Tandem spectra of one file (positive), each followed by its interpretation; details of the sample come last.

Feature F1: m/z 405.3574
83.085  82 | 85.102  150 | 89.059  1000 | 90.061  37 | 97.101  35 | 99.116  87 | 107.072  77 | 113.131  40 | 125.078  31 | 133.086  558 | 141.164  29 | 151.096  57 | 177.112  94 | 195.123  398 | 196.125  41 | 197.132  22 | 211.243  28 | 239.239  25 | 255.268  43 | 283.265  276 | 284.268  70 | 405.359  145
Tentatively 2-[2-[2-(2-pentadecoxyethoxy)ethoxy]ethoxy]ethanol, CCCCCCCCCCCCCCCOCCOCCOCCOCCO or a related isomer (C23H48O5, [M+H]+). Class: Organooxygen compounds. Eluted at 371 s.
Candidates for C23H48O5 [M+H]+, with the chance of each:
2-[2-[2-(2-pentadecoxyethoxy)ethoxy]ethoxy]ethanol, CCCCCCCCCCCCCCCOCCOCCOCCOCCO 67%
other 33%
Annotated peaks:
405.359 C23H49O5+ (precursor)
255.268 C17H35O+
195.123 C8H19O5+
151.096 C6H15O4+
99.116 C7H15+
85.102 C6H13+
83.085 C6H11+

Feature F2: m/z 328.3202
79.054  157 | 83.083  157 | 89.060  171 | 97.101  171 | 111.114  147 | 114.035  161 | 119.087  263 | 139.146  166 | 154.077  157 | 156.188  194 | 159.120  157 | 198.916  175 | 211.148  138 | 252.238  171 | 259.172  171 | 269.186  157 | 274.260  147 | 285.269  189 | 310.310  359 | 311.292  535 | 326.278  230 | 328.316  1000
Neutral losses: NH3 to 311.292, H2O to 310.310. Low-mass fragments fit 97.101 C7H13+, 89.060 C4H9O2+, 79.054 C6H7+. Possible markers: 89.060 (polyethylene glycol unit). Eluted at 371 s.

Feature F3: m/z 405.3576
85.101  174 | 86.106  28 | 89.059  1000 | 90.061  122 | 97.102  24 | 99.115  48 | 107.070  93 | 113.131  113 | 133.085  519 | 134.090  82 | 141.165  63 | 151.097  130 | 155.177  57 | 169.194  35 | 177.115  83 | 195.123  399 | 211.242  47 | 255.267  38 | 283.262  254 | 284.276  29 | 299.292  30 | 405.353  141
Tentatively 2-[2-[2-(2-pentadecoxyethoxy)ethoxy]ethoxy]ethanol, CCCCCCCCCCCCCCCOCCOCCOCCOCCO or a related isomer (C23H48O5, [M+H]+). Class: Organooxygen compounds. Eluted at 372 s.
Candidates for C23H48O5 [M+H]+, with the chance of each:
2-[2-[2-(2-pentadecoxyethoxy)ethoxy]ethoxy]ethanol, CCCCCCCCCCCCCCCOCCOCCOCCOCCO 66%
other 34%
Annotated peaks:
405.353 C23H49O5+ (precursor)
211.242 C15H31+
195.123 C8H19O5+
151.097 C6H15O4+
107.070 C4H11O3+
85.101 C6H13+

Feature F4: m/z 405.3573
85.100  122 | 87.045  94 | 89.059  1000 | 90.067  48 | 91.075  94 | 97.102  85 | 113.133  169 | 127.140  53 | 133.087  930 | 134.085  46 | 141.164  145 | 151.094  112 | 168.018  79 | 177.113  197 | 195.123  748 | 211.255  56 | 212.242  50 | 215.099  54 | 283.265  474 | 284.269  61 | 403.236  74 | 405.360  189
Tentatively 2-[2-[2-(2-pentadecoxyethoxy)ethoxy]ethoxy]ethanol, CCCCCCCCCCCCCCCOCCOCCOCCOCCO or a related isomer (C23H48O5, [M+H]+). Class: Organooxygen compounds. Eluted at 373 s.
Candidates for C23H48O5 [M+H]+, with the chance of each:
2-[2-[2-(2-pentadecoxyethoxy)ethoxy]ethoxy]ethanol, CCCCCCCCCCCCCCCOCCOCCOCCOCCO 64%
other 36%
Annotated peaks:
405.360 C23H49O5+ (precursor)
195.123 C8H19O5+
141.164 C10H21+
113.133 C8H17+
97.102 C7H13+
91.075 C4H11O2+
87.045 C4H7O2+
85.100 C6H13+

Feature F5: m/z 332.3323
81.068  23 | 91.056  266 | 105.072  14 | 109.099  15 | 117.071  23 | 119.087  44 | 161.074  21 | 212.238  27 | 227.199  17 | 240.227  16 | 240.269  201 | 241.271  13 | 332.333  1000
Composition C23H42N+; not identified further. This scan alone may not settle the call. Eluted at 382 s.

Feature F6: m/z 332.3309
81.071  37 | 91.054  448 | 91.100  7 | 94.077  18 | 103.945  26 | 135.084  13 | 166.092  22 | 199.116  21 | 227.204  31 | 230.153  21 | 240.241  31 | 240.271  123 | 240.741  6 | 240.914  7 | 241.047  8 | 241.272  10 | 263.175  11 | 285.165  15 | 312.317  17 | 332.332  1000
Tentatively Benzyl-dimethyl-tetradecylammonium, CCCCCCCCCCCCCC[N+](C)(C)Cc1ccccc1 or a related isomer (C23H42N, [M]+). Class: Benzene and substituted derivatives. This scan alone may not settle the call. Eluted at 385 s.
Candidates, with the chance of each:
Benzyl-dimethyl-tetradecylammonium, CCCCCCCCCCCCCC[N+](C)(C)Cc1ccccc1 as [M]+ 32%
N-benzylhexadecan-1-amine, CCCCCCCCCCCCCCCCNCc1ccccc1 as [M+H]+ 6%
Piptamine(antibiotic), CCCCCCCCCCCCCCCN(C)Cc1ccccc1 as [M+H]+ 3%
other 59%
Annotated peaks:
332.332 C23H42N+ (precursor)
91.054 C7H7+

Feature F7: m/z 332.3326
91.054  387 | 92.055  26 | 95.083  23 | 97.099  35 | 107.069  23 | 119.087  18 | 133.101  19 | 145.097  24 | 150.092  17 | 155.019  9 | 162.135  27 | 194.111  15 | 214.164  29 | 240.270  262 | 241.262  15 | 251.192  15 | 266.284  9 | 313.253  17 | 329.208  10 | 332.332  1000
Tentatively Benzyl-dimethyl-tetradecylammonium, CCCCCCCCCCCCCC[N+](C)(C)Cc1ccccc1 or a related isomer (C23H42N, [M]+). Class: Benzene and substituted derivatives. This scan alone may not settle the call. Eluted at 385 s.
Candidates, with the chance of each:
Benzyl-dimethyl-tetradecylammonium, CCCCCCCCCCCCCC[N+](C)(C)Cc1ccccc1 as [M]+ 32%
N-benzylhexadecan-1-amine, CCCCCCCCCCCCCCCCNCc1ccccc1 as [M+H]+ 6%
Piptamine(antibiotic), CCCCCCCCCCCCCCCN(C)Cc1ccccc1 as [M+H]+ 3%
other 59%
Annotated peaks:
332.332 C23H42N+ (precursor)
133.101 C10H13+
91.054 C7H7+

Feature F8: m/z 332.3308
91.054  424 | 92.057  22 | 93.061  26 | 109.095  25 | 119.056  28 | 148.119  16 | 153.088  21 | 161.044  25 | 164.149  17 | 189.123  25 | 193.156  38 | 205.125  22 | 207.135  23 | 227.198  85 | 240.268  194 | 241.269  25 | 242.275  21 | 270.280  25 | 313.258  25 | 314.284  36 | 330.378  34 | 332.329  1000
Tentatively Benzyl-dimethyl-tetradecylammonium, CCCCCCCCCCCCCC[N+](C)(C)Cc1ccccc1 or a related isomer (C23H42N, [M]+). Class: Benzene and substituted derivatives. Eluted at 387 s.
Candidates, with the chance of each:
Benzyl-dimethyl-tetradecylammonium, CCCCCCCCCCCCCC[N+](C)(C)Cc1ccccc1 as [M]+ 58%
N-benzylhexadecan-1-amine, CCCCCCCCCCCCCCCCNCc1ccccc1 as [M+H]+ 6%
Piptamine(antibiotic), CCCCCCCCCCCCCCCN(C)Cc1ccccc1 as [M+H]+ 6%
other 30%
Annotated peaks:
332.329 C23H42N+ (precursor)
240.268 C16H34N+
91.054 C7H7+

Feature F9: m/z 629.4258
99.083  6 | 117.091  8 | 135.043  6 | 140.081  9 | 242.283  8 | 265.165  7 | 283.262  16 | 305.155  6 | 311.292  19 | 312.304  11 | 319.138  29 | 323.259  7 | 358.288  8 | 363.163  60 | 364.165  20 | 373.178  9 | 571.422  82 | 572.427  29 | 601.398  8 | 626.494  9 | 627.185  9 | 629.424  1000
Tentatively CCCCCCCCCCCCCCCCCC(=O)OCCOCCOCCOCCOCCOCCOCC(=O)O or a related isomer (C32H62O10, [M+Na]+). This scan alone may not settle the call. Eluted at 395 s.
Candidates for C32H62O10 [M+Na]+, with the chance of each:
CCCCCCCCCCCCCCCCCC(=O)OCCOCCOCCOCCOCCOCCOCC(=O)O 57%
polysorbate 60, CCCCCCCCCCCCCCCCCC(=O)OCCOCC(OCCO)C1OCC(OCCO)C1OCCO 4%
other 39%
Annotated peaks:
629.424 C32H62NaO10+ (precursor)
571.422 C32H59O8+
323.259 C20H35O3+
311.292 C20H39O2+
283.262 C18H35O2+
265.165 C12H25O6+
135.043 C8H7O2+
117.091 C6H13O2+

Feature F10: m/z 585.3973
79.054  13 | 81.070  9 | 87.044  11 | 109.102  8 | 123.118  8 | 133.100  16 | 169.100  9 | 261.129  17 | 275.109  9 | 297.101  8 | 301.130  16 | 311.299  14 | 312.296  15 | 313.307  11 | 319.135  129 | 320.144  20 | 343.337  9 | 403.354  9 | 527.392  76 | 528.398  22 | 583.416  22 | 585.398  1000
Tentatively CCCCCCCCCCCCCCCCCC(=O)OCCOCCOCCOCCOCCOCC(=O)O or a related isomer (C30H58O9, [M+Na]+). Eluted at 397 s.
Candidates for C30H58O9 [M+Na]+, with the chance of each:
CCCCCCCCCCCCCCCCCC(=O)OCCOCCOCCOCCOCCOCC(=O)O 64%
other 36%
Annotated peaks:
585.398 C30H58NaO9+ (precursor)
319.135 C12H24NaO8+
301.130 C14H21O7+
275.109 C10H20NaO7+
169.100 C13H13+
109.102 C8H13+
87.044 C4H7O2+
81.070 C6H9+
79.054 C6H7+

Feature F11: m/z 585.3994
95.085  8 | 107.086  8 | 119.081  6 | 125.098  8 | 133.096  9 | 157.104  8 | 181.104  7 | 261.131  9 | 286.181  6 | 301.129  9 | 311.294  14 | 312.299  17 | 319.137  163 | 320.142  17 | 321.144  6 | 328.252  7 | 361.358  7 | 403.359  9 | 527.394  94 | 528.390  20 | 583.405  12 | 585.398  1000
Tentatively CCCCCCCCCCCCCCCCCC(=O)OCCOCCOCCOCCOCCOCC(=O)O or a related isomer (C30H58O9, [M+Na]+). Class: Carboxylic acids and derivatives. Eluted at 398 s.
Candidates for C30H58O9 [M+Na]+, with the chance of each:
CCCCCCCCCCCCCCCCCC(=O)OCCOCCOCCOCCOCCOCC(=O)O 68%
other 32%
Annotated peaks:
585.398 C30H58NaO9+ (precursor)
403.359 C27H47O2+
311.294 C20H39O2+
301.129 C14H21O7+
261.131 C10H22NaO6+
107.086 C8H11+
95.085 C7H11+

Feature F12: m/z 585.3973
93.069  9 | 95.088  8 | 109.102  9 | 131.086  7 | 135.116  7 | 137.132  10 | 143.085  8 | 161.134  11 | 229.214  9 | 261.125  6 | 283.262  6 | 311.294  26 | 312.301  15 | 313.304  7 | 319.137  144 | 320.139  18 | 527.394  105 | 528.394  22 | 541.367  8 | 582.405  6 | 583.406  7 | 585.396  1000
Tentatively CCCCCCCCCCCCCCCCCC(=O)OCCOCCOCCOCCOCCOCC(=O)O or a related isomer (C30H58O9, [M+Na]+). Class: Carboxylic acids and derivatives. Eluted at 398 s.
Candidates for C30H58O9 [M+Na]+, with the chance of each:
CCCCCCCCCCCCCCCCCC(=O)OCCOCCOCCOCCOCCOCC(=O)O 67%
other 33%
Annotated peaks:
585.396 C30H58NaO9+ (precursor)
311.294 C20H39O2+
283.262 C18H35O2+
143.085 C11H11+
137.132 C10H17+
131.086 C10H11+
109.102 C8H13+

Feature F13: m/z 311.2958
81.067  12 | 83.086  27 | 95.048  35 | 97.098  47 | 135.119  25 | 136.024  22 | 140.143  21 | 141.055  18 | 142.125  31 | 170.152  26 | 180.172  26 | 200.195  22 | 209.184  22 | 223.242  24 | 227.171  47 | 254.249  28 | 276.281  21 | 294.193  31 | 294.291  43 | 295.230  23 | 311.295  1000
Composition C20H39O2+; not identified further. This scan alone may not settle the call. Eluted at 404 s.

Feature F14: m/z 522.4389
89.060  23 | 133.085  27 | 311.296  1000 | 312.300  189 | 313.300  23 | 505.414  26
Composition C28H60NO7+; not identified further. Some main peaks are unassigned, so the spectrum may be mixed. Eluted at 405 s.

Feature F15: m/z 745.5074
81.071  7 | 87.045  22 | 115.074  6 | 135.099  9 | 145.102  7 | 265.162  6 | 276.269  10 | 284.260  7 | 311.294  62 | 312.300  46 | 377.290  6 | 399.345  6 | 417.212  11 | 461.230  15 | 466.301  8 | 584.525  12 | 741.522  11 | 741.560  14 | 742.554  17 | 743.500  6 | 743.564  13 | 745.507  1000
Ion formula probably C38H74NaO12+. This scan alone may not settle the call. Eluted at 412 s.

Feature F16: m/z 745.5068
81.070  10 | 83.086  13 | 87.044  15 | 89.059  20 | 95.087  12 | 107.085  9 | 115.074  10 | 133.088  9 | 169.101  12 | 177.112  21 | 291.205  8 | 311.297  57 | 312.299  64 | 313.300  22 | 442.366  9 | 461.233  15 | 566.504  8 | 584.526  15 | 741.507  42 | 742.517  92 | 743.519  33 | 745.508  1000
Ion formula probably C38H74NaO12+. This scan alone may not settle the call. Eluted at 413 s.

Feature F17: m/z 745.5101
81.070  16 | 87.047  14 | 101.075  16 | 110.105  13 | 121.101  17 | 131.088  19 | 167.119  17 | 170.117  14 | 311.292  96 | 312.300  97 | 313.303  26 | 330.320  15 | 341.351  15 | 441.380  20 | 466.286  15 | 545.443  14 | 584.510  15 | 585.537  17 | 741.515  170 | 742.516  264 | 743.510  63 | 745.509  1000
Ion formula probably C38H74NaO12+. This scan alone may not settle the call. Eluted at 415 s.

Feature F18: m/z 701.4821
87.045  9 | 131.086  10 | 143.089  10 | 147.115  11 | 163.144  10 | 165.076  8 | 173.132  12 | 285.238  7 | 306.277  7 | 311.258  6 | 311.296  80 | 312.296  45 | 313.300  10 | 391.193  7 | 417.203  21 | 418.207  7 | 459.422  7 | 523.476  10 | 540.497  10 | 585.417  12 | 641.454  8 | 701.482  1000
Ion formula probably C36H70NaO11+. This scan alone may not settle the call. Eluted at 416 s.

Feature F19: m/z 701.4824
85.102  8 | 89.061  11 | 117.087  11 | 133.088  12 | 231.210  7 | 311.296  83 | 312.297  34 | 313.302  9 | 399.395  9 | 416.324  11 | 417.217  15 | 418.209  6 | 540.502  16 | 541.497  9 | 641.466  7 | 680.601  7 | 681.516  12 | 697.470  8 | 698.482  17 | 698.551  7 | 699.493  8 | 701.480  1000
Ion formula probably C36H70NaO11+. This scan alone may not settle the call. Eluted at 418 s.

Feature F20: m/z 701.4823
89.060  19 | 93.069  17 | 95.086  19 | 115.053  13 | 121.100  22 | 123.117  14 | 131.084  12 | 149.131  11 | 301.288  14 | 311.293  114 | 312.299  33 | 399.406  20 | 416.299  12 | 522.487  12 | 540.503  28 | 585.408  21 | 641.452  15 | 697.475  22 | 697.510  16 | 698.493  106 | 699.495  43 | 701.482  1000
Ion formula probably C36H70NaO11+. This scan alone may not settle the call. Eluted at 419 s.

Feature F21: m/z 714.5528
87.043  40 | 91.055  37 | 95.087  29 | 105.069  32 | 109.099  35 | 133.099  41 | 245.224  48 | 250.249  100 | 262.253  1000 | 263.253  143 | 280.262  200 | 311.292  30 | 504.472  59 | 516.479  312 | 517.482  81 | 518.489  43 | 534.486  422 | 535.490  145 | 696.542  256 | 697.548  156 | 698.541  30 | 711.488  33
A weak lead: HexCer 34:2;O3, C40H75NO9, [M+H]+. Eluted at 421 s.
Annotated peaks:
697.548 C40H75NO8+•
696.542 C40H74NO8+
534.486 C34H64NO3+
516.479 C34H62NO2+
280.262 C18H34NO+
262.253 C18H32N+

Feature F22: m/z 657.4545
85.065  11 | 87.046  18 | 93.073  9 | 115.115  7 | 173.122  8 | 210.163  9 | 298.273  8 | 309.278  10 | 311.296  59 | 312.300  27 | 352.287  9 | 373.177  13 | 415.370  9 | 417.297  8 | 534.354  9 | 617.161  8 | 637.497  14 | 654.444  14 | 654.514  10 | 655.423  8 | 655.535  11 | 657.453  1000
Composition C34H66NaO10+; not identified further. This scan alone may not settle the call. Eluted at 421 s.

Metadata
Organism or sample type: Homo sapiens
Acquired on: maXis
Study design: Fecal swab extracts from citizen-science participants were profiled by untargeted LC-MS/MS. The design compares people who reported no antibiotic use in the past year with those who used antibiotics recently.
Extract: 90% ethanol
Method: RP C18 LC-MS/MS positive, maXis qTOF
Material: feces (swab extract)
Dataset: AMG 500 antibiotics 09222016
